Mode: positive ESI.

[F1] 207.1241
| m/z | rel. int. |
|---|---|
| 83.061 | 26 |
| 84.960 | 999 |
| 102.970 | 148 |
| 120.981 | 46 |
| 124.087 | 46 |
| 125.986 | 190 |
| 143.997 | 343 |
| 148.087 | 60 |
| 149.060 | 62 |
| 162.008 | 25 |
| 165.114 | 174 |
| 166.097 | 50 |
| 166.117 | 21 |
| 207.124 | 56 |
Tentative composition C10H15N4O+. The call may need more than this one scan. Much of the strong signal is not assigned to this ion. Retention 4.2 min.

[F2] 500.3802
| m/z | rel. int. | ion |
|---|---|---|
| 57.034 | 110 | C3H5O+ |
| 58.961 | 32 |  |
| 59.050 | 999 | C3H7O+ |
| 60.053 | 29 |  |
| 64.978 | 55 |  |
| 74.985 | 26 |  |
| 117.091 | 270 | C6H13O2+ |
| 118.094 | 27 |  |
| 175.133 | 170 | C9H19O3+ |
| 233.174 | 47 | C12H25O4+ |
[M+NH4]+ of C24H50O9, probably PPG (8), CC(O)COC(C)COC(C)COC(C)COC(C)COC(C)COC(C)COC(C)CO. Class: Organooxygen compounds. (p = 0.72). Retention 3.9 min.
Chance of each structure for C24H50O9 [M+NH4]+: PPG (8), CC(O)COC(C)COC(C)COC(C)COC(C)COC(C)COC(C)COC(C)CO, p=0.72; CC(O)COC(C)COC(C)COC(C)COCC(C)OCC(C)OCC(C)OCC(C)O, p=0.06; other, p=0.22

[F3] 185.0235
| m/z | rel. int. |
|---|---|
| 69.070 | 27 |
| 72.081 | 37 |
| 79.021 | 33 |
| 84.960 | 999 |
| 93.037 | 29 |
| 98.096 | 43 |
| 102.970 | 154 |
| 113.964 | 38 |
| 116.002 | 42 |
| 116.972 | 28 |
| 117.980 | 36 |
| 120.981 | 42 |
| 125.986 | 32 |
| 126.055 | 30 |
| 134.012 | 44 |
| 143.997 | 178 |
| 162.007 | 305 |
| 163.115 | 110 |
Likely calcium adduct ion: CaC5H9N2O3+. (p = 0.93). Retention 4.1 min.

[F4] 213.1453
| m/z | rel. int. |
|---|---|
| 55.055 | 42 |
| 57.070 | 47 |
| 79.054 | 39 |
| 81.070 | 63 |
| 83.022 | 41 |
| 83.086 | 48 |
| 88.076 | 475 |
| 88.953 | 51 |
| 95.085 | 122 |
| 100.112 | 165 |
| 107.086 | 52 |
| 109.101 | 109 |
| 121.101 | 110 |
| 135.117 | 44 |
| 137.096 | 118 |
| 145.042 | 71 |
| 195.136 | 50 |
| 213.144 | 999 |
Precursor loses H2O to 195.136. By mass alone: 57.070 C4H9+. Retention 3.4 min.

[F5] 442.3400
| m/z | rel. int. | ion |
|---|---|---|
| 57.034 | 49 | C3H5O+ |
| 58.961 | 24 |  |
| 59.050 | 999 | C3H7O+ |
| 60.053 | 23 |  |
| 64.978 | 31 |  |
| 112.074 | 26 |  |
| 115.075 | 27 |  |
| 117.091 | 316 | C6H13O2+ |
| 175.133 | 129 | C9H19O3+ |
| 187.038 | 24 |  |
| 294.996 | 23 |  |
[M+NH4]+ of C21H44O8, probably PPG (7), CC(O)COC(C)COC(C)COC(C)COC(C)COC(C)COC(C)CO. Class: Organooxygen compounds. (p = 0.85). Retention 3.6 min.
Chance of each structure for C21H44O8 [M+NH4]+: PPG (7), CC(O)COC(C)COC(C)COC(C)COC(C)COC(C)COC(C)CO, p=0.85; CC(O)COCC(C)OCC(C)OCC(C)OCC(C)OCC(C)OCC(C)O, p=0.03; other, p=0.12

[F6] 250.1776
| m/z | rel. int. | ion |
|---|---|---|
| 57.034 | 26 |  |
| 57.070 | 131 | C4H9+ (loss of C9H16NNaO2) |
| 59.050 | 999 | C3H7O+ (loss of C10H18NNaO) |
| 60.053 | 27 |  |
| 91.054 | 22 |  |
| 115.112 | 22 |  |
| 149.060 | 286 |  |
| 205.122 | 301 |  |
| 233.117 | 234 |  |
| 250.178 | 328 | C13H25NNaO2+ precursor |
[M+Na]+ of C13H25NO2, probably 1-(heptan-2-ylamino)cyclopentane-1-carboxylic acid, CCCCCC(C)NC1(C(=O)O)CCCC1. This ion alone may not settle the call. (p = 0.77). Retention 4.0 min.

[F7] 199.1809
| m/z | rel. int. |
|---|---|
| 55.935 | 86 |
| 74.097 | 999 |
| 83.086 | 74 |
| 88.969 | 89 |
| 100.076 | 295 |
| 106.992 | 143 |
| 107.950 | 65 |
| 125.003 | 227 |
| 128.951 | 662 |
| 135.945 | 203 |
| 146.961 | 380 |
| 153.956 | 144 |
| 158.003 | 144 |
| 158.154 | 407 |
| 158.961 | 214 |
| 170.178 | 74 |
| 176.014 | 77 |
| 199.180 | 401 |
Tentative composition C11H23N2O+. This ion alone may not settle the call. Retention 3.8 min.

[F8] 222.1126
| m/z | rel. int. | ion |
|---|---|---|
| 58.066 | 477 | C3H8N+ (loss of C9H8O3) |
| 90.977 | 999 |  |
| 91.054 | 166 | C7H7+ (loss of C5H9NO3) |
| 105.070 | 85 | C8H9+ (loss of C4H7NO3) |
| 119.049 | 491 | C8H7O+ (loss of C4H9NO2) |
| 119.085 | 73 | C9H11+ (loss of C3H5NO3) |
| 127.112 | 69 |  |
| 133.064 | 102 | C9H9O+ (loss of C3H7NO2) |
| 145.101 | 74 | C11H13+ (loss of CH3NO3) |
| 163.039 | 198 | C9H7O3+ (loss of C3H9N) |
| 163.111 | 103 | C11H15O+ (loss of CHNO2) |
| 165.127 | 78 |  |
| 174.985 | 68 |  |
| 176.980 | 178 |  |
| 178.122 | 432 | C11H16NO+ (loss of CO2) |
| 181.122 | 101 |  |
| 199.996 | 200 |  |
| 222.113 | 999 | C12H16NO3+ precursor |
Tentative composition C12H16NO3+. (p = 0.74). Retention 3.7 min.

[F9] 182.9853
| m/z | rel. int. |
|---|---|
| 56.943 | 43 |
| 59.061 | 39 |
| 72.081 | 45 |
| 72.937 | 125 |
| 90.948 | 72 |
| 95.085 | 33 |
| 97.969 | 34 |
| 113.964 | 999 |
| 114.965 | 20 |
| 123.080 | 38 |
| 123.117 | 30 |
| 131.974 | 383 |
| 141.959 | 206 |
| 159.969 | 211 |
Likely inorganic or metal-containing ion. (p = 0.80). Retention 3.4 min.

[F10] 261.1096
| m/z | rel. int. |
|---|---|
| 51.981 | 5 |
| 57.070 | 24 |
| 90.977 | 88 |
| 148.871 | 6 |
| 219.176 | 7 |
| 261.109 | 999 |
The ion is C13H18NaO4+. This ion alone may not settle the call. Retention 3.7 min.

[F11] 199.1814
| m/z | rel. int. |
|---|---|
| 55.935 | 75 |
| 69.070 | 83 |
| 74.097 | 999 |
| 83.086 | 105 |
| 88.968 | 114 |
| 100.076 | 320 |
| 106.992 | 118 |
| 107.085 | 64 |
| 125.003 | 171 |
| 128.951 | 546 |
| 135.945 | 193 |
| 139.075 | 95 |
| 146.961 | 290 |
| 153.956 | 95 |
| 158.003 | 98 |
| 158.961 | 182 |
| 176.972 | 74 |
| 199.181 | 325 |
Tentative composition C11H23N2O+. The call may need more than this one scan. Retention 4.2 min.

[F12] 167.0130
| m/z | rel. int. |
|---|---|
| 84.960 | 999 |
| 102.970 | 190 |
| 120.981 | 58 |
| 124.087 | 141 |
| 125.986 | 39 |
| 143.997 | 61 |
Likely calcium adduct ion: CaC5H7N2O2+. (p = 0.89). Retention 3.8 min.

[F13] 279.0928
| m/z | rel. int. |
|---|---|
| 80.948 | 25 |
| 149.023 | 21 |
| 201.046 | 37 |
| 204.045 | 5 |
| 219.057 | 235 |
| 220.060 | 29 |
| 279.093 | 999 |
Tentative composition C18H16OP+. Retention 4.1 min.

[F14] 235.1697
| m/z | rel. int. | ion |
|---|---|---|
| 50.899 | 26 |  |
| 57.070 | 223 | C4H9+ (loss of C11H14O2) |
| 88.022 | 34 |  |
| 96.086 | 29 |  |
| 163.055 | 34 |  |
| 177.054 | 64 |  |
| 177.127 | 32 | C12H17O+ (loss of C3H6O) |
| 179.107 | 196 | C11H15O2+ (loss of C4H8) |
| 180.109 | 30 |  |
| 235.169 | 999 | C15H23O2+ precursor |
Ion C15H23O2+, likely [M+H]+ of C15H22O2; structure open. This scan alone may not settle the call. (p = 0.80). Retention 3.7 min.
Chance of each structure for C15H22O2 [M+H]+: 3,5-Ditert-butyl-4-hydroxybenzaldehyde, CC(C)(C)c1cc(C=O)cc(C(C)(C)C)c1O, p=0.22; other, p=0.78

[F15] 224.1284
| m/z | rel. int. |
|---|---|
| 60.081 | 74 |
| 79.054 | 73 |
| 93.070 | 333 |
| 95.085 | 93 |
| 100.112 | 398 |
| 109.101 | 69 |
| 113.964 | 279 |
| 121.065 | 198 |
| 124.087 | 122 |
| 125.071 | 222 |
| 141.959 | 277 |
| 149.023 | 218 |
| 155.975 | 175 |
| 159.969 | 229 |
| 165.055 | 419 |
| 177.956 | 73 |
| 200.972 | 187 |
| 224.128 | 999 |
Tentative composition C12H18NO3+. This scan alone may not settle the call. Retention 4.2 min.

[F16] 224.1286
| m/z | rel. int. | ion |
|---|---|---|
| 57.070 | 48 | C4H9+ (loss of C8H9NO3) |
| 58.066 | 144 | C3H8N+ (loss of C9H10O3) |
| 79.054 | 119 | C6H7+ (loss of C6H11NO3) |
| 93.070 | 283 | C7H9+ (loss of C5H9NO3) |
| 95.086 | 89 | C7H11+ (loss of C5H7NO3) |
| 109.101 | 104 | C8H13+ (loss of C4H5NO3) |
| 113.964 | 142 |  |
| 121.065 | 164 | C8H9O+ (loss of C4H9NO2) |
| 123.080 | 105 | C8H11O+ (loss of C4H7NO2) |
| 132.044 | 76 |  |
| 141.959 | 96 |  |
| 149.132 | 134 | C11H17+ (loss of CHNO3) |
| 155.975 | 92 |  |
| 159.969 | 124 |  |
| 165.054 | 461 | C9H9O3+ (loss of C3H9N) |
| 177.956 | 50 |  |
| 200.972 | 86 |  |
| 224.128 | 999 | C12H18NO3+ precursor |
Tentative composition C12H18NO3+. (p = 0.82). Retention 3.4 min.

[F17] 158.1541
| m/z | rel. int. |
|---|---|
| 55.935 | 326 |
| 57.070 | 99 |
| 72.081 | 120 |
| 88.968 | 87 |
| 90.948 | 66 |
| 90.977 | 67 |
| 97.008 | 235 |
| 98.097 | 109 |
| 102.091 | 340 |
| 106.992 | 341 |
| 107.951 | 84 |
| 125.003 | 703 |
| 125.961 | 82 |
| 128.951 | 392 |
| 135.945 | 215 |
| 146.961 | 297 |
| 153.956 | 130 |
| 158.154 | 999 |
Ion C9H20NO+, likely [M+H]+ of C9H19NO; structure open. Much of the strong signal is not assigned to this ion. Retention 3.8 min.

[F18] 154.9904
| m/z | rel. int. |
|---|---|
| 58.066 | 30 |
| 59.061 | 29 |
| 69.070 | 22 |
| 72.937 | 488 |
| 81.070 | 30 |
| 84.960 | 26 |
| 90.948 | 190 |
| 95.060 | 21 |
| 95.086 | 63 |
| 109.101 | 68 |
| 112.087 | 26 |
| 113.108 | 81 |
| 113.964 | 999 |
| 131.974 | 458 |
Likely inorganic or metal-containing ion. (p = 0.80). Retention 4.2 min.

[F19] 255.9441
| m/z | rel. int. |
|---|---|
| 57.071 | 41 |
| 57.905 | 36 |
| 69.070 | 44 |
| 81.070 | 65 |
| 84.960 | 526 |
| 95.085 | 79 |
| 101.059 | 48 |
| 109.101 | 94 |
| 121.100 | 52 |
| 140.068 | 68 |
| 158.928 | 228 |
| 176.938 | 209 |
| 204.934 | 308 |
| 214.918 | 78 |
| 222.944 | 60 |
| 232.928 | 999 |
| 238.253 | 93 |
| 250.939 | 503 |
Likely inorganic or metal-containing ion. (p = 0.80). Retention 3.9 min.

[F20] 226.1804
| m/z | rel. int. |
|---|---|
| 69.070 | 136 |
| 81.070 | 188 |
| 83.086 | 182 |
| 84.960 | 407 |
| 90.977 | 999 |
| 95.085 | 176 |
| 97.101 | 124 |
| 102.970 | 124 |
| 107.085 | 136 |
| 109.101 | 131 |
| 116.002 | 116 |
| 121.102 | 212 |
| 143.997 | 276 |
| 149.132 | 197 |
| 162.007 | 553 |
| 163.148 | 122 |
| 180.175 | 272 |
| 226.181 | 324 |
The ion is C13H24NO2+. This scan alone may not settle the call. Much of the strong signal is not assigned to this ion. Retention 3.7 min.

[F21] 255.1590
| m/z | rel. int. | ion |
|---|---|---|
| 57.070 | 83 | C4H9+ (loss of C10H14O4) |
| 84.960 | 115 |  |
| 95.085 | 64 | C7H11+ (loss of C7H12O4) |
| 109.101 | 202 | C8H13+ (loss of C6H10O4) |
| 137.096 | 67 | C9H13O+ (loss of C5H10O3) |
| 139.075 | 120 | C8H11O2+ (loss of C6H12O2) |
| 149.133 | 126 | C11H17+ (loss of C3H6O4) |
| 151.148 | 110 | C11H19+ (loss of C3H4O4) |
| 158.928 | 84 |  |
| 167.143 | 80 | C11H19O+ (loss of C3H4O3) |
| 176.939 | 74 |  |
| 193.159 | 44 | C13H21O+ (loss of CH2O3) |
| 195.138 | 999 | C12H19O2+ (loss of C2H4O2) |
| 196.141 | 129 |  |
| 204.932 | 81 |  |
| 232.928 | 222 |  |
| 250.939 | 101 |  |
| 255.160 | 115 | C14H23O4+ precursor |
Ion C14H23O4+, likely [M+H]+ of C14H22O4; structure open. (p = 0.89). Retention 4.1 min.

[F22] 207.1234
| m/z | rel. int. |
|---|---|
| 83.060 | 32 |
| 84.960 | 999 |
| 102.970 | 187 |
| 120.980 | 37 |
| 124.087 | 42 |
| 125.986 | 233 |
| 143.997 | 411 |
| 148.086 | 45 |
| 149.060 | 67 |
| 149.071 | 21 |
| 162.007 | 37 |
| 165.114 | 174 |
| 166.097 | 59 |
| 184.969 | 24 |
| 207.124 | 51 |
Tentative composition C10H15N4O+. The call may need more than this one scan. Much of the strong signal is not assigned to this ion. Retention 3.9 min.

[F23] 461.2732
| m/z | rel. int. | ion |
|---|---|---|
| 64.093 | 55 |  |
| 64.978 | 225 |  |
| 74.097 | 69 |  |
| 74.981 | 55 |  |
| 243.854 | 59 |  |
| 264.735 | 63 |  |
| 323.043 | 63 |  |
| 389.251 | 712 | C18H38NaO7+ (loss of C3H4O2) |
| 390.255 | 83 |  |
| 461.270 | 999 | C21H42NaO9+ precursor |
Ion C21H42NaO9+, likely [M+Na]+ of C21H42O9; structure open. This ion alone may not settle the call. (p = 0.90). Retention 3.7 min.

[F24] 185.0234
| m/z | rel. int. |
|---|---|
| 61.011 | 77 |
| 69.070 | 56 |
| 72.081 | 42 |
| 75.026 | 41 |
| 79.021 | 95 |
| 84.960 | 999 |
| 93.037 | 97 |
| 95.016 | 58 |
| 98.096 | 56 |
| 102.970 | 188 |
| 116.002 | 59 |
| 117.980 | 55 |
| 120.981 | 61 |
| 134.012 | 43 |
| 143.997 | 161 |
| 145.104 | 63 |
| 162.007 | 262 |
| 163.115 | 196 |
Likely calcium adduct ion: CaC5H9N2O3+. This scan alone may not settle the call. (p = 0.91). Retention 3.7 min.

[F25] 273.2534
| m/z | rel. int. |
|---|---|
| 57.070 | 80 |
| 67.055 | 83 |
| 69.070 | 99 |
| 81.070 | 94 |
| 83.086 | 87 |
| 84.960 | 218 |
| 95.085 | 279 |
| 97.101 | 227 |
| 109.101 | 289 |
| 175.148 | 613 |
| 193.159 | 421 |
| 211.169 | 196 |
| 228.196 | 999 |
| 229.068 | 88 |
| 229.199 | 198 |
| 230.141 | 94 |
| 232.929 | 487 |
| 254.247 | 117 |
Tentative composition C15H33N2O2+. The call may need more than this one scan. Retention 4.1 min.

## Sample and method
Mass spectrometer: Q Exactive
Study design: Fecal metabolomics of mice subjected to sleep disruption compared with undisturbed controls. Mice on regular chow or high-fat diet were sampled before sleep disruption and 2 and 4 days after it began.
Run type: blank
Data set: ONR MouseStudy
Accession: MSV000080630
